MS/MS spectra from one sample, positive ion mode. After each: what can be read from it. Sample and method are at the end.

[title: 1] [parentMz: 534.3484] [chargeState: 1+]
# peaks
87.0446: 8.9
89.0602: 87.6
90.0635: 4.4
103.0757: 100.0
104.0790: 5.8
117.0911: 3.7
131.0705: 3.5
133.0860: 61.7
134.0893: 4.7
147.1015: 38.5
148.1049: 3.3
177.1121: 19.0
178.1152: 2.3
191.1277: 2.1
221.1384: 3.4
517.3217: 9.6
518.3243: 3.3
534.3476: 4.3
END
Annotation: Fragments: 177.1121 C8H17O4+, 147.1015 C7H15O3+, 103.0757 C5H11O2+, 89.0602 C4H9O2+. Likely COCCOCCOCCOCCOCCOCCOCCOCCOCCOCCOCCO (C23H48O12, [M+NH4]+). Estimated probability 0.77. Eluted at 158 s.
Chance of each structure for C23H48O12 [M+NH4]+: COCCOCCOCCOCCOCCOCCOCCOCCOCCOCCOCCO (0.77); other (0.23)

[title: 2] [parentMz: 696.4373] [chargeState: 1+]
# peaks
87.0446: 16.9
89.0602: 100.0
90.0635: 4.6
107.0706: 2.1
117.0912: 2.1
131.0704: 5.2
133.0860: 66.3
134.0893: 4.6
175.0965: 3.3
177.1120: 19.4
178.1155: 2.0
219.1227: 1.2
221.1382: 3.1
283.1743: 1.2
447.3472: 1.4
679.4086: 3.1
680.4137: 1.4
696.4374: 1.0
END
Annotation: Fragment formulas: 177.1120 C8H17O4+, 131.0704 C6H11O3+, 89.0602 C4H9O2+, 87.0446 C4H7O2+. Likely HO-PEG15-OH, OCCOCCOCCOCCOCCOCCOCCOCCOCCOCCOCCOCCOCCOCCOCCO (C30H62O16, [M+NH4]+). Estimated probability 0.89. Eluted at 158 s.
Chance of each structure for C30H62O16 [M+NH4]+: HO-PEG15-OH, OCCOCCOCCOCCOCCOCCOCCOCCOCCOCCOCCOCCOCCOCCOCCO (0.89); other (0.11)

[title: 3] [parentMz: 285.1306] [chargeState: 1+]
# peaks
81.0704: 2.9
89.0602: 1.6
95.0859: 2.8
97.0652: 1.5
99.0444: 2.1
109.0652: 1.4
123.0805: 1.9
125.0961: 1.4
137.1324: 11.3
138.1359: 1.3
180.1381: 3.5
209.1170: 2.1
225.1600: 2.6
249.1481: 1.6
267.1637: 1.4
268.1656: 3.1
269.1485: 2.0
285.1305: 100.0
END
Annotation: C12H22NaO6+; most likely C12H22O6 as [M+Na]+. No structure assigned. Another ion of the same compound would help confirm this. Estimated probability 0.81. Eluted at 161 s.

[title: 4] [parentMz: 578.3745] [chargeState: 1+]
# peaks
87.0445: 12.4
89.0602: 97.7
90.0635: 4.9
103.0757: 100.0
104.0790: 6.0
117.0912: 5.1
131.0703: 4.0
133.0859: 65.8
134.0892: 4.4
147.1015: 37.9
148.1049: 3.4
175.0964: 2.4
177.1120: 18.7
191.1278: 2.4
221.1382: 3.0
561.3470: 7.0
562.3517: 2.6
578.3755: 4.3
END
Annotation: Peaks explained: 561.3470 C25H53O13+, 177.1120 C8H17O4+, 147.1015 C7H15O3+, 103.0757 C5H11O2+, 89.0602 C4H9O2+, 87.0445 C4H7O2+. Likely COCCOCCOCCOCCOCCOCCOCCOCCOCCOCCOCCOCCO (C25H52O13, [M+NH4]+). Estimated probability 0.70. Eluted at 161 s.
Chance of each structure for C25H52O13 [M+NH4]+: COCCOCCOCCOCCOCCOCCOCCOCCOCCOCCOCCOCCO (0.70); other (0.30)

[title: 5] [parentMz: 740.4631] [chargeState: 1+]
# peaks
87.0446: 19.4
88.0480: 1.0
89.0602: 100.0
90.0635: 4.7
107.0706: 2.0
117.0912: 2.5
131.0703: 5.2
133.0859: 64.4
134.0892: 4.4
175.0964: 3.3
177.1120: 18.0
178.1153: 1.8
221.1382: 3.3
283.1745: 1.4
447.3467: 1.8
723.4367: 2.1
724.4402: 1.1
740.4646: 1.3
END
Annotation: Main product ions: 89.0602 C4H9O2+, 87.0446 C4H7O2+. Likely HO-PEG16-OH, OCCOCCOCCOCCOCCOCCOCCOCCOCCOCCOCCOCCOCCOCCOCCOCCO (C32H66O17, [M+NH4]+). Estimated probability 0.84. Eluted at 161 s.
Chance of each structure for C32H66O17 [M+NH4]+: HO-PEG16-OH, OCCOCCOCCOCCOCCOCCOCCOCCOCCOCCOCCOCCOCCOCCOCCOCCO (0.84); other (0.16)

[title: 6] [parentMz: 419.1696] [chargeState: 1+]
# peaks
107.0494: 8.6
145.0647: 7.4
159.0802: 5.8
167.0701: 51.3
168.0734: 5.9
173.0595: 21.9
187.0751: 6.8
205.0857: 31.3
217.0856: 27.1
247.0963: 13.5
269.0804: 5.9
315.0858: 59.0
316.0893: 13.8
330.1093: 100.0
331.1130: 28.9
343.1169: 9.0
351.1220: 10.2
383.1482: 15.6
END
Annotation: Fragment formulas: 315.0858 C17H15O6+, 205.0857 C12H13O3+, 167.0701 C9H11O3+. [M+H]+ of C22H26O8; probably syringaresinol, COc1cc(C2OCC3C(c4cc(OC)c(O)c(OC)c4)OCC23)cc(OC)c1O or a near isomer. Estimated probability 0.80. Eluted at 162 s.
Chance of each structure for C22H26O8 [M+H]+: syringaresinol, COc1cc(C2OCC3C(c4cc(OC)c(O)c(OC)c4)OCC23)cc(OC)c1O (0.44); other (0.56)

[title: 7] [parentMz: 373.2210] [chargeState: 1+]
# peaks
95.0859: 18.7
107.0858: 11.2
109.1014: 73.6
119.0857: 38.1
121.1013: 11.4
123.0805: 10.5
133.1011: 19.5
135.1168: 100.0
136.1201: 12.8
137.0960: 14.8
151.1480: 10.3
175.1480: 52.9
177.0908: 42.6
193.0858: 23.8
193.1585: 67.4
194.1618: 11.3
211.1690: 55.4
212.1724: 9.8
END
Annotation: Main product ions: 211.1690 C13H23O2+, 193.1585 C13H21O+, 177.0908 C11H13O2+, 175.1480 C13H19+, 135.1168 C10H15+, 109.1014 C8H13+. C19H33O7+; most likely C19H32O7 as [M+H]+. No structure assigned. Estimated probability 0.97. Eluted at 164 s.
Chance of each structure for C19H32O7 [M+H]+: CC1=CC(=O)CC(C)(C)C1CCC(C)OC1OC(CO)C(O)C(O)C1O (0.12); other (0.88)

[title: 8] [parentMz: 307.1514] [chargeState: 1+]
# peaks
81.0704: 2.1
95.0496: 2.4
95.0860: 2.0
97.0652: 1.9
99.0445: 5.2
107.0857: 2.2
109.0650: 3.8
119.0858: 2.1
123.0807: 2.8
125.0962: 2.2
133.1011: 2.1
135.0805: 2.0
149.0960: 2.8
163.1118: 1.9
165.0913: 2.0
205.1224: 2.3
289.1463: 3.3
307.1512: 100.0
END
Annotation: Assigned ions: 149.0960 C10H13O+, 123.0807 C8H11O+, 109.0650 C7H9O+, 99.0445 C5H7O2+. C15H24NaO5+; most likely C15H24O5 as [M+Na]+. No structure assigned. Estimated probability 0.87. Eluted at 164 s.

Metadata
Source given for the study: environmental samples
Instrument: Q Exactive
Preparation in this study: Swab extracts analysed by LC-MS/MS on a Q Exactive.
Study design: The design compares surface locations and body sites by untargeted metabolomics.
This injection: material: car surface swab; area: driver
Data set: MS Human habitat Group 3
Keywords: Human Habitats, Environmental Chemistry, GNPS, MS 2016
